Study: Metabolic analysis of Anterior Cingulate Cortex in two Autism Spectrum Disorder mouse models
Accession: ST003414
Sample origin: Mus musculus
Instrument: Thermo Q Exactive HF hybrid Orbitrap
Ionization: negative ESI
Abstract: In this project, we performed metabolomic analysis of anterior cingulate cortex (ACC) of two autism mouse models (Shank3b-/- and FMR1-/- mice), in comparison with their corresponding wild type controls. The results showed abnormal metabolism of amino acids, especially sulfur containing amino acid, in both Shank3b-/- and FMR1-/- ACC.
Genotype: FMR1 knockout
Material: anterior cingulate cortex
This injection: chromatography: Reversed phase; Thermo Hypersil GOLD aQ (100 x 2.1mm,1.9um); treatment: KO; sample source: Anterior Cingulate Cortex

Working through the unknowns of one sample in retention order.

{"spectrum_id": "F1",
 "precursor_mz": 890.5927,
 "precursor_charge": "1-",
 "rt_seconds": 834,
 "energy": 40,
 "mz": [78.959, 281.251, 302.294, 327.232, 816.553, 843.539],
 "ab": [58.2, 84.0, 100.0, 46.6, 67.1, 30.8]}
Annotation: Composition C50H85NO10P-; not identified further. This scan alone may not settle the call.

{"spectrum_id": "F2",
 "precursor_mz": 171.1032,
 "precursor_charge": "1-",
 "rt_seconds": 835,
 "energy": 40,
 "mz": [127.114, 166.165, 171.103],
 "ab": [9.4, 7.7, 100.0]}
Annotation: Composition C9H15O3-; not identified further. This scan alone may not settle the call. The spectrum may be mixed.
Peak formulas, by exact mass: m/z 127.114 C8H15O- (CO2 lost) | m/z 171.103 C9H15O3- (precursor)

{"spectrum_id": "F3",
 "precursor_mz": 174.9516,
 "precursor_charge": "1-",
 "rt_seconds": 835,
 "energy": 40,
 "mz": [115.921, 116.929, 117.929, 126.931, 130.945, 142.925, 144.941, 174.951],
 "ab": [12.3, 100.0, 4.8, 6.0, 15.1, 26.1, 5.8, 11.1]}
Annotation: Reads as inorganic or metal-containing ion.

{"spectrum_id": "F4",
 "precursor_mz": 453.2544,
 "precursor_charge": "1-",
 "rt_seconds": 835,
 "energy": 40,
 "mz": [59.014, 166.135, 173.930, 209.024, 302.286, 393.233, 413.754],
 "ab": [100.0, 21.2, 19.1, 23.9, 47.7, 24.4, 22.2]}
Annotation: Neutral losses: C2H4O2 to 393.233.

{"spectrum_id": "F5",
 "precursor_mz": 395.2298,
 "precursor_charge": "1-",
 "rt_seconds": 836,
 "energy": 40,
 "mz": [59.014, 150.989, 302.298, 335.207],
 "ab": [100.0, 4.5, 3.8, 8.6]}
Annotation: Tentative formulas, best first: C18H35O9- (65% of fragment height). Assuming C18H35O9-: fragment formulas: 150.989 C3H3O7-, 59.014 C2H3O2-.

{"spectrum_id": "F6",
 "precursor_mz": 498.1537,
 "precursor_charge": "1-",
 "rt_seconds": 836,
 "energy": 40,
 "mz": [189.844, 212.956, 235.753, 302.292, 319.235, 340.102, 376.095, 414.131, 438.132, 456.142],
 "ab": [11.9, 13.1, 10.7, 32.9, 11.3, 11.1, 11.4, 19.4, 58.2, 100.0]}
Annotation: Neutral losses: C2H2O to 456.142, C2H4O2 to 438.132.

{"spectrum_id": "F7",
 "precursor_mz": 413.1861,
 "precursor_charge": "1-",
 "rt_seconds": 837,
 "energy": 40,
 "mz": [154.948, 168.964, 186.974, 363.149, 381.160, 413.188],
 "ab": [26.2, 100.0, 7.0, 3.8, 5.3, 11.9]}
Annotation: Tentative formulas, best first: C17H33O9S- (45% of fragment height).

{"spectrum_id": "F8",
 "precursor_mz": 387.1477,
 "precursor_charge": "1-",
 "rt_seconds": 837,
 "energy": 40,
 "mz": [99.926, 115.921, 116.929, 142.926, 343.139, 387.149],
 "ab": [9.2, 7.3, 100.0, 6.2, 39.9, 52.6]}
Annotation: Reads as iron adduct ion (FeC17H31O6-).

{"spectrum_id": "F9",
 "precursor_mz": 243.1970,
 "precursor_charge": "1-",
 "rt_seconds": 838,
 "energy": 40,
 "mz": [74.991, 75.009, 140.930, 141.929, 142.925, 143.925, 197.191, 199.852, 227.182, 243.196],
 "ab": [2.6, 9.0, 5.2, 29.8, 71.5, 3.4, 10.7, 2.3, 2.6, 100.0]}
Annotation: Composition C14H27O3-; not identified further.

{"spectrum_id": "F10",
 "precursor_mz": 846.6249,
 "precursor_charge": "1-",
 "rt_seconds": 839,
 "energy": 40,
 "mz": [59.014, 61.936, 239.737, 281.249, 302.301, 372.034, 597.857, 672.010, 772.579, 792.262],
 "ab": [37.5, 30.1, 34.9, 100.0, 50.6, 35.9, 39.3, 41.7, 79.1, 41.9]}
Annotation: Probably PC 36:1, C44H86NO8P, as [M+CH3COO]-.

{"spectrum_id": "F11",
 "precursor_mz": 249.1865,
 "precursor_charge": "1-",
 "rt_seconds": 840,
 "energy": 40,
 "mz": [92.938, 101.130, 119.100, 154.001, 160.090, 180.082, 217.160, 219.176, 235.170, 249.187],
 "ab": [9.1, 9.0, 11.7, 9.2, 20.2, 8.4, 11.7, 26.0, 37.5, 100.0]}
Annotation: Composition C16H25O2-; not identified further. This scan alone may not settle the call.

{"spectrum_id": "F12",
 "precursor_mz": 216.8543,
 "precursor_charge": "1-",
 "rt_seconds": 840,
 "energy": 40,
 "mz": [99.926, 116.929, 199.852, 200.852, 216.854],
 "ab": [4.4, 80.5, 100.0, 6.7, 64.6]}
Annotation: Reads as inorganic or metal-containing ion.

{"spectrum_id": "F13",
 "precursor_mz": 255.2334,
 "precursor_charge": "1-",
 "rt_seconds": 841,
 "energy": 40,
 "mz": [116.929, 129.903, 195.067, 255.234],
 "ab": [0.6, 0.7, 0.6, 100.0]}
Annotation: Composition C16H31O2-; not identified further. Possibly formed in the source.

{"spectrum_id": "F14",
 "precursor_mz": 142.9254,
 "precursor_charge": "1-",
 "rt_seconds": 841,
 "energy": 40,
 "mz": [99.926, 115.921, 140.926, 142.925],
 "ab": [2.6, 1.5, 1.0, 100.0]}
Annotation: Best ion formula, uncertain: C3BrN2-. This scan alone may not settle the call.

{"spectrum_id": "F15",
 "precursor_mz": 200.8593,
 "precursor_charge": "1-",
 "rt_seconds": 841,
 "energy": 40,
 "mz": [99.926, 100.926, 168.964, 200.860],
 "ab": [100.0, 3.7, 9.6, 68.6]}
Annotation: Reads as inorganic or metal-containing ion.

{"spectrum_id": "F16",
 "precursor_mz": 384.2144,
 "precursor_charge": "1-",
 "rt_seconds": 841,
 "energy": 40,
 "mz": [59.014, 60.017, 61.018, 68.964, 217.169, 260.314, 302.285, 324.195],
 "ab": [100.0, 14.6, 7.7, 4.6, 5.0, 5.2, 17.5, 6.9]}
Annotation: Tentative formulas, best first: C18H30N3O6- (49% of fragment height).

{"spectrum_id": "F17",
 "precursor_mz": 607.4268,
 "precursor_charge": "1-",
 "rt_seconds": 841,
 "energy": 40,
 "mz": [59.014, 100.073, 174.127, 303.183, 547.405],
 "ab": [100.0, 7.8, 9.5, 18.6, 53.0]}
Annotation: Neutral losses: C2H4O2 to 547.405.

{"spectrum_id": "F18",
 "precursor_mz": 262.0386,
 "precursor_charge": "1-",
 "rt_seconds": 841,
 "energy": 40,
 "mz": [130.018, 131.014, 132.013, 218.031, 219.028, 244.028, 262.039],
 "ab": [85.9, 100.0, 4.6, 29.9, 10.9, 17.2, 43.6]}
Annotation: Reads as metal adduct ion.

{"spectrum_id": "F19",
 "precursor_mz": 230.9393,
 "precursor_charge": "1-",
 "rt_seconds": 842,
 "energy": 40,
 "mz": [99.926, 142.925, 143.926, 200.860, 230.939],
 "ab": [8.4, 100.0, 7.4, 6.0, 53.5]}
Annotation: Reads as inorganic or metal-containing ion.

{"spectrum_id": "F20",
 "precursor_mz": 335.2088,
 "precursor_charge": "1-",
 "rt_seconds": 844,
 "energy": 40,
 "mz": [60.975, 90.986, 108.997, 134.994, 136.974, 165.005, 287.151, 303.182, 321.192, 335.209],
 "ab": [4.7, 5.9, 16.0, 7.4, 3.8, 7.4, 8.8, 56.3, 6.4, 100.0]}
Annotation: Tentative formulas, best first: C16H31O7- (50% of fragment height). If right, neutral C16H32O7, [M-H]-. Assuming C16H31O7-: main product ions: 321.192 C15H29O7-, 303.182 C15H27O6-, 287.151 C14H23O6-, 165.005 C4H5O7-, 136.974 C2HO7-, 134.994 C3H3O6-. Neutral losses: CH4O to 303.182.

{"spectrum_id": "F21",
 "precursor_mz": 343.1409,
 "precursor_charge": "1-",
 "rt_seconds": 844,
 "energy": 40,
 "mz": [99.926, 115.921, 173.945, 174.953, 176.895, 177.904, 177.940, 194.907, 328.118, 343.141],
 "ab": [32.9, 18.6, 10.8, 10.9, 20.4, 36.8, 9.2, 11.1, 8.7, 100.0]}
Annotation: Reads as metal adduct ion.

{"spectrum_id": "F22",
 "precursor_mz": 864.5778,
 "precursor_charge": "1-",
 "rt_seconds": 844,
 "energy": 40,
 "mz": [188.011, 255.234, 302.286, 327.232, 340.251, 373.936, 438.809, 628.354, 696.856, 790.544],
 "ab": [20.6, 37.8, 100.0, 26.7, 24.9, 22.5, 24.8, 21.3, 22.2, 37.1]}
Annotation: A weak lead: PE 42:6, C47H82NO8P, [M+HCOO]-.
Peak formulas, by exact mass: m/z 255.234 C16H31O2- | m/z 302.286 C21H36N- | m/z 327.232 C15H36O5P- | m/z 790.544 C45H77NO8P- (C3H6O2 lost)

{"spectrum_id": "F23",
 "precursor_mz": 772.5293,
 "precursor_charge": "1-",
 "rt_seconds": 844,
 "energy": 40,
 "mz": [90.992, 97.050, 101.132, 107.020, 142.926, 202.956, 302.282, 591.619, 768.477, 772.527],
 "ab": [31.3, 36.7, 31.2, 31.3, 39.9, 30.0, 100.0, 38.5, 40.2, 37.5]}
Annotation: Best ion formula, uncertain: C45H75NO7P-. This scan alone may not settle the call. Much of the strong signal is not assigned to this ion.

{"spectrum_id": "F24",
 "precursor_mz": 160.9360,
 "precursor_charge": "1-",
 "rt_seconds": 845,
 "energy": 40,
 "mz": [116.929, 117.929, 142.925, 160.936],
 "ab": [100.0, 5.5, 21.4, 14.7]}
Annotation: Reads as inorganic or metal-containing ion.

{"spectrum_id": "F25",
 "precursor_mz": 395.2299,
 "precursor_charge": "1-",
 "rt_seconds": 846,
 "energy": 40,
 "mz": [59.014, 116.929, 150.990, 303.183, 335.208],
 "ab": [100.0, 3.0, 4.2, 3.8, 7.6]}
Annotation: Tentative formulas, best first: C18H35O9- (50% of fragment height). Assuming C18H35O9-: peaks explained: 335.208 C16H31O7-, 150.990 C3H3O7-, 59.014 C2H3O2-.

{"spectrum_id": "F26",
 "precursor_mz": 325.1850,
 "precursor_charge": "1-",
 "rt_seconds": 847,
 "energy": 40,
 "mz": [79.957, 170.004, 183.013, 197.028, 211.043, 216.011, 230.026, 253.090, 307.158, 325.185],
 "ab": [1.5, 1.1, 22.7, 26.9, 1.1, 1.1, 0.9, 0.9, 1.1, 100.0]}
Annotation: [M-H]- of C18H30O3S; a weak lead is 4-dodecan-6-ylbenzenesulfonic acid, CCCCCCC(CCCCC)c1ccc(S(=O)(=O)O)cc1 or something close to it. Likely class: Benzene and substituted derivatives.
Peak formulas, by exact mass: m/z 183.013 C8H7O3S- | m/z 197.028 C9H9O3S- | m/z 211.043 C10H11O3S- | m/z 325.185 C18H29O3S- (precursor)
Ranked candidates for C18H30O3S [M-H]-: 4-dodecan-3-ylbenzenesulfonic acid, CCCCCCCCCC(CC)c1ccc(S(=O)(=O)O)cc1, p=30% | 4-dodecan-2-ylbenzenesulfonic acid, CCCCCCCCCCC(C)c1ccc(S(=O)(=O)O)cc1, p=9% | 4-dodecan-6-ylbenzenesulfonic acid, CCCCCCC(CCCCC)c1ccc(S(=O)(=O)O)cc1, p=3% | 4-(4,6,8-trimethylnonan-3-yl)benzenesulfonic acid, CCC(c1ccc(S(=O)(=O)O)cc1)C(C)CC(C)CC(C)C, p=3% | not listed, p=55%

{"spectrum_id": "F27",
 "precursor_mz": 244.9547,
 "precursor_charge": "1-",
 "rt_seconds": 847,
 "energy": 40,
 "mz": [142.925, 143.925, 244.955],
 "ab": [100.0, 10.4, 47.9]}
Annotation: Reads as inorganic or metal-containing ion. This scan alone may not settle the call.

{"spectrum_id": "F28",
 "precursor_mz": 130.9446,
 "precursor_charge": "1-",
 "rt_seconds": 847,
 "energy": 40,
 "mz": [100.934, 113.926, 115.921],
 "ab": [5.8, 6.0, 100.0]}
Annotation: Reads as inorganic or metal-containing ion.

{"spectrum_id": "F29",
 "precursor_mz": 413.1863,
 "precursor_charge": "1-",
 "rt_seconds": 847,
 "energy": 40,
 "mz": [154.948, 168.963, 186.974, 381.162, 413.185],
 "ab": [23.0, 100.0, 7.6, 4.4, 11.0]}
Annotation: Tentative formulas, best first: C17H33O9S- (55% of fragment height).

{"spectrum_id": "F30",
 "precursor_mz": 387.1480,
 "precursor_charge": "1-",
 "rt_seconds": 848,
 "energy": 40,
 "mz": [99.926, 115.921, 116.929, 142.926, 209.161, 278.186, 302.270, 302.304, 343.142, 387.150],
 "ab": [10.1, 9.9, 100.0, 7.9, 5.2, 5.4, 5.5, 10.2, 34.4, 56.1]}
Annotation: Reads as iron adduct ion (FeC17H31O6-).
